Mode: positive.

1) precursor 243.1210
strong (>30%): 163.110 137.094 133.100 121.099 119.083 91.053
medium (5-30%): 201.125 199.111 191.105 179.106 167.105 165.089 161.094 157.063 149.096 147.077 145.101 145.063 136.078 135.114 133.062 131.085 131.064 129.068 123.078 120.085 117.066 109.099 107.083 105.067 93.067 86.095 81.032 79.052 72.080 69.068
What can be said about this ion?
By mass alone: 86.095 C5H12N+, 72.080 C4H10N+, 69.068 C5H9+. Possible markers: 86.095 (leucine or isoleucine immonium). tR 2.9 min.

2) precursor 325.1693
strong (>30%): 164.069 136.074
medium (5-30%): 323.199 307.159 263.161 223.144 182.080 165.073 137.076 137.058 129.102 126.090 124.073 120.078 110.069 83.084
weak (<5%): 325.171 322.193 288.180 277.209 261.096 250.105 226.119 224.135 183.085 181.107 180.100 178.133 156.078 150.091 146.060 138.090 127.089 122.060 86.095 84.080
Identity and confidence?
By mass alone: 83.084 C6H11+. Candidate ion formulas, none certain: C15H25N4O2S+ (93% of fragment height). tR 3.0 min.

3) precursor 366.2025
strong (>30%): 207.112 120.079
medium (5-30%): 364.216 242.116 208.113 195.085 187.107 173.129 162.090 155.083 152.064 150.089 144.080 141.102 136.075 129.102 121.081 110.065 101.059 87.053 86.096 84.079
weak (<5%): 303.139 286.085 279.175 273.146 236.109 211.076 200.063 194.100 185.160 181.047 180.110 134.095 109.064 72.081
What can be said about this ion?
Ion C18H28N3O5+, likely [M+H]+ of C18H27N3O5; structure open. Class: Polypeptides. (p = 0.95). tR 3.0 min.
Possible structures for C18H27N3O5 [M+H]+ (probability): Ser-Phe-Leu, CC(C)CC(NC(=O)C(Cc1ccccc1)NC(=O)C(N)CO)C(=O)O: 7%; Ser-Phe-Ile, CCC(C)C(NC(=O)C(Cc1ccccc1)NC(=O)C(N)CO)C(=O)O: 3%; none of these: 90%

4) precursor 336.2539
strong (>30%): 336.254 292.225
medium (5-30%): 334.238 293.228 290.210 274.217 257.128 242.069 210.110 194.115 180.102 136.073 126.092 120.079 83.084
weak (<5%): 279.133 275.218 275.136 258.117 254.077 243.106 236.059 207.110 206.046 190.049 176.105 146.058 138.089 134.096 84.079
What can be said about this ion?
Losses from the precursor: C2H6O to 290.210. By mass alone: 84.079 C5H10N+, 83.084 C6H11+. tR 3.7 min.

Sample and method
Sample origin: Homo sapiens
Acquired on: maXis
Preparation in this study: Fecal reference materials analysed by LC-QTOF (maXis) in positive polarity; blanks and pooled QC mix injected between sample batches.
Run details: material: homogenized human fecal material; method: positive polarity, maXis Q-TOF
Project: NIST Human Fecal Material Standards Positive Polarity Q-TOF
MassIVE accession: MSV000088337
